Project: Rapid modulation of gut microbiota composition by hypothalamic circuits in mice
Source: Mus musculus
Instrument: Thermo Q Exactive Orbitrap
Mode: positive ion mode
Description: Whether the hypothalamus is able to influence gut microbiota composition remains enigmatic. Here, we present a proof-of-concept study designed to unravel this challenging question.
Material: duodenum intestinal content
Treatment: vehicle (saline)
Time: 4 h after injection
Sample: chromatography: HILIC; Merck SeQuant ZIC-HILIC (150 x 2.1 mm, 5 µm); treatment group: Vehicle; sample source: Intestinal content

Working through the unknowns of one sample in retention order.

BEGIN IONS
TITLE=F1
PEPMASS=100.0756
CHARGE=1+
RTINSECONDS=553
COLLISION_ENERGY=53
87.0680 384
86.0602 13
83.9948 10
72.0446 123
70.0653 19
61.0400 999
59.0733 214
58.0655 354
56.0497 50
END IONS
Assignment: Likely formula C5H9NO ([M+H]+, ion C5H10NO+). (p = 0.84).
Possible structures (probability): Butyl isocyanate, CCCCN=C=O as [M+H]+ 0.41; acetyl-ethyl-methylideneazanium, C=[N+](CC)C(C)=O as [M]+ 0.03; none of these 0.56
Annotated peaks: 56.0497 C3H6N+ (loss of C2H4O); 58.0655 C3H8N+ (loss of C2H2O); 72.0446 C3H6NO+ (loss of C2H4)

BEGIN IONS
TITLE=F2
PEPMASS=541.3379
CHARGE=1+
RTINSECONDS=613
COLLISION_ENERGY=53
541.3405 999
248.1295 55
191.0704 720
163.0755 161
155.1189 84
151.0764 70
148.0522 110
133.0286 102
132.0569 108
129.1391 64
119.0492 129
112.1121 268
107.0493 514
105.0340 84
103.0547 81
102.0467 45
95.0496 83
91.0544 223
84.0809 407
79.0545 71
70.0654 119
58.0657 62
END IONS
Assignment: Likely formula C30H44N4O5 ([M+H]+, ion C30H45N4O5+). Class: Cinnamic acids and derivatives. (p = 0.80).
Possible structures for C30H44N4O5 [M+H]+ (probability): COc1ccc(C=CC(=O)N(CCCN)CCCCN(CCCN)C(=O)CCc2ccc(O)cc2)cc1OC (in silico) 0.12; COc1ccc(C=CC(=O)N(CCCN)CCCCNCCCNC(=O)CCc2ccc(O)cc2)cc1OC (in silico) 0.05; none of these 0.83
Annotated peaks: 58.0657 C3H8N+; 70.0654 C4H8N+; 79.0545 C6H7+; 84.0809 C5H10N+; 91.0544 C7H7+; 95.0496 C6H7O+; 103.0547 C8H7+; 105.0340 C7H5O+; 107.0493 C7H7O+; 112.1121 C7H14N+; 119.0492 C8H7O+; 129.1391 C7H17N2+; 132.0569 C9H8O+•; 133.0286 C8H5O2+; 148.0522 C9H8O2+•; 151.0764 C9H11O2+; 155.1189 C8H15N2O+; 163.0755 C10H11O2+; 191.0704 C11H11O3+; 541.3405 precursor

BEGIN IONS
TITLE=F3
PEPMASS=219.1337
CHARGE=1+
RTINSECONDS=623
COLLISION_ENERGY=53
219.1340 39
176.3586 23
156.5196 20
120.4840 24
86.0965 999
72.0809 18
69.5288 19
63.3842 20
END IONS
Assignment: Likely formula C9H18N2O4 ([M+H]+, ion C9H19N2O4+). Class: Carboxylic acids and derivatives. (p = 0.99).
Possible structures for C9H18N2O4 [M+H]+ (probability): isoleucylserine, CCC(C)C(N)C(=O)NC(CO)C(=O)O 0.19; none of these 0.81
Annotated peaks: 86.0965 C5H12N+ (loss of C4H7NO4); 219.1340 precursor

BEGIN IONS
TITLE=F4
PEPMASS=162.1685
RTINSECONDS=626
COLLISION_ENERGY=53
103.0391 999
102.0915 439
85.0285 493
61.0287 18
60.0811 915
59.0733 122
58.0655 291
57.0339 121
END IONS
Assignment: Not annotated. The spectrum may be mixed.

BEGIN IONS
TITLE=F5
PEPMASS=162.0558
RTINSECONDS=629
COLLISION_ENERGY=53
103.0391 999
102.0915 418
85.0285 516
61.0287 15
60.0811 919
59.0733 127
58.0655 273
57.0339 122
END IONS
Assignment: Unknown. The spectrum may be mixed.

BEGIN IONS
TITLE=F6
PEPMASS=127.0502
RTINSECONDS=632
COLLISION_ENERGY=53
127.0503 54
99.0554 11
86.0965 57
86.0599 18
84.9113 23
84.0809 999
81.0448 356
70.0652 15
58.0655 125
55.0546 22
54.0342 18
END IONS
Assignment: Likely formula C5H6N2O2 ([M+H]+, ion C5H7N2O2+). Some main peaks are unassigned, so the spectrum may be mixed. The spectrum may be mixed.

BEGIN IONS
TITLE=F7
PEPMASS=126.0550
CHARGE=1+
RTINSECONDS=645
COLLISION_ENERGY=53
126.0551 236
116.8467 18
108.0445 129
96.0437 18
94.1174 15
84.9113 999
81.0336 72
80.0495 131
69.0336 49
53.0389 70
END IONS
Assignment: Likely formula C6H7NO2 ([M+H]+, ion C6H8NO2+). Some main peaks are unassigned, so the spectrum may be mixed.

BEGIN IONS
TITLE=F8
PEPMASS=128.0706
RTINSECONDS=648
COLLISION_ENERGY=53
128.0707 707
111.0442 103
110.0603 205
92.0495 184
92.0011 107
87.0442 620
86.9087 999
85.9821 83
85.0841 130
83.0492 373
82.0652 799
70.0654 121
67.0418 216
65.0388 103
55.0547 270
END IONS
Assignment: Composition C6H10NO2+; not identified further. (p = 1.00).
Annotated peaks: 55.0547 C4H7+ (loss of C2H3NO2); 65.0388 C5H5+ (loss of CH5NO2); 70.0654 C4H8N+ (loss of C2H2O2); 82.0652 C5H8N+ (loss of CH2O2); 83.0492 C5H7O+ (loss of CH3NO); 87.0442 C4H7O2+ (loss of C2H3N); 92.0495 C6H6N+ (loss of 2 H2O); 110.0603 C6H8NO+ (loss of H2O); 111.0442 C6H7O2+ (loss of NH3); 128.0707 precursor

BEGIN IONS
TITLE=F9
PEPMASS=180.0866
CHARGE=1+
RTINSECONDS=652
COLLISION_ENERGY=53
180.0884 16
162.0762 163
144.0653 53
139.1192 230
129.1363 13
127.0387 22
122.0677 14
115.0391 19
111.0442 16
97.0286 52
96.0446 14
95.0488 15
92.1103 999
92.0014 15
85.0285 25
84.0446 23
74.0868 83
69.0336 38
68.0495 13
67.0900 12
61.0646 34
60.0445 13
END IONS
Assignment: Composition C6H14NO5+; not identified further. Some main peaks are unassigned, so the spectrum may be mixed.

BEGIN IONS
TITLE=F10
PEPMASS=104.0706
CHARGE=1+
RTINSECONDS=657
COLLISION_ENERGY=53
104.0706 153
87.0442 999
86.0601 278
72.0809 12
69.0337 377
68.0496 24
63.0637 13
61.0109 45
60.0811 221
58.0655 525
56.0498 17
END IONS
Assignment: [M+H]+ of C4H9NO2, probably gamma-Aminobutyric acid, NCCCC(=O)O. (p = 0.73).
Possible structures for C4H9NO2 [M+H]+ (probability): gamma-Aminobutyric acid, NCCCC(=O)O 0.73; none of these 0.27
Annotated peaks: 58.0655 C3H8N+ (loss of CH2O2); 60.0811 C3H10N+ (loss of CO2); 69.0337 C4H5O+ (loss of H2O + NH3); 86.0601 C4H8NO+ (loss of H2O); 87.0442 C4H7O2+ (loss of NH3); 104.0706 precursor

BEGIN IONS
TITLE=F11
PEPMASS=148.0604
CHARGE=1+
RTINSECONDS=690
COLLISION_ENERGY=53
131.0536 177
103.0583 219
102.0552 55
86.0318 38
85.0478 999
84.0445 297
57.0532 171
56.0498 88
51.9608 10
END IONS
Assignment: Composition C5H10NO4+; not identified further. Some main peaks are unassigned, so the spectrum may be mixed.

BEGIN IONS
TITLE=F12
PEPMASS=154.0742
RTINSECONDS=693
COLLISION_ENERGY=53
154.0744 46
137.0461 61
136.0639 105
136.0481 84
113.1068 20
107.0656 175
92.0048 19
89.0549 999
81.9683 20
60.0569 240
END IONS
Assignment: Precursor loses H2O to 136.0639. Low-mass fragments fit 137.0461 C5H5N4O+.

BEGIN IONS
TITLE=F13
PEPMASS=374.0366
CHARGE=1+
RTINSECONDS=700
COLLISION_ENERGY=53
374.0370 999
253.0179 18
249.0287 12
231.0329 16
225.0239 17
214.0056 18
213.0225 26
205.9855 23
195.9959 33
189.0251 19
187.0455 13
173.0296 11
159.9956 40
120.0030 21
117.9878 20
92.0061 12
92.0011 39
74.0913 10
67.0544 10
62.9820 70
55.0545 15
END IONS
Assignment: Low-mass fragments fit 67.0544 C5H7+, 55.0545 C4H7+.

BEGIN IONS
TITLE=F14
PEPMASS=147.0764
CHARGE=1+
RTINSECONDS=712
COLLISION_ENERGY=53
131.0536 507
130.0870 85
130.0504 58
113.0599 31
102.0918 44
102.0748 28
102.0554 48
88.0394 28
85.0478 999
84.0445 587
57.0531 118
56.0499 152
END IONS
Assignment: Composition C5H11N2O3+; not identified further. Some main peaks are unassigned, so the spectrum may be mixed.

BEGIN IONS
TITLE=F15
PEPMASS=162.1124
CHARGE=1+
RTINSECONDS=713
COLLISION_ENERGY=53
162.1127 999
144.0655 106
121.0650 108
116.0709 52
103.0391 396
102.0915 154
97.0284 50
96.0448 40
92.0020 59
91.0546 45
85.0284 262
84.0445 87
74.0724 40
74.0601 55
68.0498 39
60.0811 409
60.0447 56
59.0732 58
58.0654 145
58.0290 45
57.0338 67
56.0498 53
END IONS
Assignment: Composition C7H16NO3+; not identified further. Class: Organonitrogen compounds. This scan alone may not settle the call. (p = 0.98).
Annotated peaks: 56.0498 C3H6N+ (loss of C4H10O3); 57.0338 C3H5O+ (loss of C4H11NO2); 58.0290 C2H4NO+ (loss of C5H12O2); 58.0654 C3H8N+ (loss of C4H8O3); 60.0447 C2H6NO+ (loss of C5H10O2); 60.0811 C3H10N+ (loss of C4H6O3); 68.0498 C4H6N+ (loss of C3H10O3); 74.0601 C3H8NO+ (loss of C4H8O2); 84.0445 C4H6NO+ (loss of C3H10O2); 85.0284 C4H5O2+ (loss of C3H11NO); 91.0546 C7H7+ (loss of H9NO3); 96.0448 C5H6NO+ (loss of C2H10O2); 102.0915 C5H12NO+ (loss of C2H4O2); 103.0391 C4H7O3+ (loss of C3H9N); 116.0709 C5H10NO2+ (loss of C2H6O); 162.1127 precursor

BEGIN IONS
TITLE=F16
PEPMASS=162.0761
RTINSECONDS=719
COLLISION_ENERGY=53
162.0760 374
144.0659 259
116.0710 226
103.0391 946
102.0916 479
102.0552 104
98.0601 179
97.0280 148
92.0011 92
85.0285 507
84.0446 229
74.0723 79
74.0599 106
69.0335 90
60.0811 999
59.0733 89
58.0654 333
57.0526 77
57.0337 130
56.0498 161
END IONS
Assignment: [M+H]+ of C6H11NO4; a weak lead is Glutamic acid gamma methyl ester, COC(=O)CCC(N)C(=O)O or something close to it. Class: Carboxylic acids and derivatives. (p = 0.56) The spectrum may be mixed.
Possible structures for C6H11NO4 [M+H]+ (probability): Glutamic acid gamma methyl ester, COC(=O)CCC(N)C(=O)O 0.32; methyl glutamate, COC(=O)C(N)CCC(=O)O 0.03; none of these 0.65
Annotated peaks: 56.0498 C3H6N+ (loss of C3H6O4); 57.0337 C3H5O+ (loss of C3H7NO3); 58.0654 C3H8N+ (loss of C3H4O4); 60.0811 C3H10N+ (loss of C3H2O4); 69.0335 C4H5O+ (loss of C2H7NO3); 74.0599 C3H8NO+ (loss of C3H4O3); 84.0446 C4H6NO+ (loss of C2H6O3); 85.0285 C4H5O2+ (loss of C2H7NO2); 97.0280 C5H5O2+ (loss of CH7NO2); 98.0601 C5H8NO+ (loss of CH2O2 + H2O); 102.0552 C4H8NO2+ (loss of C2H4O2); 103.0391 C4H7O3+ (loss of C2H5NO); 116.0710 C5H10NO2+ (loss of CH2O2); 144.0659 C6H10NO3+ (loss of H2O); 162.0760 precursor

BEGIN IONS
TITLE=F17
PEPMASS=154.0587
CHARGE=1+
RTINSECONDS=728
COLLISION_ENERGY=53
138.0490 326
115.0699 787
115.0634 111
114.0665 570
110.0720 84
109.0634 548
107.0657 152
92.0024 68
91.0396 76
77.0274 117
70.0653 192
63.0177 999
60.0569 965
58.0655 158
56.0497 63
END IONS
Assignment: Tentative composition C4H9N3NaO2+. The spectrum may be mixed.

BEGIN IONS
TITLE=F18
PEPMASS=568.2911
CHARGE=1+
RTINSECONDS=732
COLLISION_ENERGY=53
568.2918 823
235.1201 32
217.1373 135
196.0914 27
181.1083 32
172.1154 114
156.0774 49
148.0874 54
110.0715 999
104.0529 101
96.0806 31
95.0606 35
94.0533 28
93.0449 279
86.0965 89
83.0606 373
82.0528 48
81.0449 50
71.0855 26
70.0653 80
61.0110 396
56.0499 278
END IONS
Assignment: Ranked ion formulas (unconfirmed): C31H40F2N5OS+ (97% of fragment height). If right, neutral C31H39F2N5OS, [M+H]+. If C31H40F2N5OS+: fragments: 217.1373 C10H21N2OS+, 172.1154 C9H18NS+, 110.0715 C5H8N3+, 104.0529 C4H10NS+, 93.0449 C5H5N2+, 86.0965 C5H12N+, 83.0606 C4H7N2+, 81.0449 C4H5N2+, 70.0653 C4H8N+, 61.0110 C2H5S+, 56.0499 C3H6N+.

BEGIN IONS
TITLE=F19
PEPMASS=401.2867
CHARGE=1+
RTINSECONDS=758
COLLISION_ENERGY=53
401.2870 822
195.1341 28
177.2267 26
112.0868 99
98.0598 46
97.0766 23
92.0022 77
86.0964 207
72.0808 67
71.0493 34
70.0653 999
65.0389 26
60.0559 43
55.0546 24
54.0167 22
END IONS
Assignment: Likely formula C18H36N6O4 ([M+H]+, ion C18H37N6O4+). Class: Polypeptides. (p = 0.86).
Annotated peaks: 70.0653 C4H8N+; 72.0808 C4H10N+; 86.0964 C5H12N+; 98.0598 C5H8NO+; 112.0868 C5H10N3+; 401.2870 precursor

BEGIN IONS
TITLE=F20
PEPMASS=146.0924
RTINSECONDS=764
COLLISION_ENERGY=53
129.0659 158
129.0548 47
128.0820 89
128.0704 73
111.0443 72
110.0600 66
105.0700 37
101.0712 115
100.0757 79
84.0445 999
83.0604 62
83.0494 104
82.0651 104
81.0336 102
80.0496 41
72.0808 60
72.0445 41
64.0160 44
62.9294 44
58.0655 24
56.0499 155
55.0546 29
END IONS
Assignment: [M+H]+ of C5H11N3O2; best candidate, uncertain: Glutamamide, NC(=O)CCC(N)C(N)=O. (p = 0.63) The spectrum may be mixed.
Possible structures for C5H11N3O2 [M+H]+ (probability): Glutamamide, NC(=O)CCC(N)C(N)=O 0.63; none of these 0.37
Annotated peaks: 56.0499 C3H6N+ (loss of C2H6N2O2); 72.0445 C3H6NO+ (loss of C2H6N2O); 72.0808 C4H10N+ (loss of CH2N2O2); 83.0604 C4H7N2+ (loss of CH5NO2); 84.0445 C4H6NO+ (loss of CH6N2O); 101.0712 C4H9N2O+ (loss of CH3NO); 128.0820 C5H10N3O+ (loss of H2O); 129.0659 C5H9N2O2+ (loss of NH3)

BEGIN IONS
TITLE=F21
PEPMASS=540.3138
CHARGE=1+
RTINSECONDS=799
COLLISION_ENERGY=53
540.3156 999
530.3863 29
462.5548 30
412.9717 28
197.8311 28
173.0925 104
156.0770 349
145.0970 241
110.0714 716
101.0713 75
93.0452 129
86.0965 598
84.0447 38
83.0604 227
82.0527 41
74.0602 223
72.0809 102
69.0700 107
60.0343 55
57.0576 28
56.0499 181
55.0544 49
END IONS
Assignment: Low-mass fragments fit 173.0925 C7H13N2O3+, 156.0770 C6H10N3O2+, 145.0970 C6H13N2O2+, 110.0714 C5H8N3+, 101.0713 C4H9N2O+, 93.0452 C5H5N2+, 86.0965 C5H12N+, 84.0447 C4H6NO+, 83.0604 C4H7N2+, 74.0602 C3H8NO+, 72.0809 C4H10N+, 69.0700 C5H9+, 56.0499 C3H6N+, 55.0544 C4H7+.

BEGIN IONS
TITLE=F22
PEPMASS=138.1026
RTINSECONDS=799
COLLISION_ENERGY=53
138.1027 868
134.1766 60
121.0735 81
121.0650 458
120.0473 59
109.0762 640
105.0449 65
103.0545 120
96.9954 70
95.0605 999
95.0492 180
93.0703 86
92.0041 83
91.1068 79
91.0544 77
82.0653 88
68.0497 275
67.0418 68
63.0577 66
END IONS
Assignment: Likely formula C7H11N3 ([M+H]+, ion C7H12N3+). (p = 0.86) The spectrum may be mixed.
Possible structures for C7H11N3 [M+H]+ (probability): 5-methyl-3,4,6,7-tetrahydroimidazo[4,5-c]pyridine, CN1CCc2nc[nH]c2C1 0.24; 5-methyl-1,4,6,7-tetrahydropyrazolo[4,5-c]pyridine, CN1CCc2[nH]ncc2C1 0.05; none of these 0.71
Annotated peaks: 68.0497 C4H6N+ (loss of C3H6N2); 82.0653 C5H8N+ (loss of C2H4N2); 95.0605 C5H7N2+ (loss of C2H5N); 109.0762 C6H9N2+ (loss of CH3N); 138.1027 precursor
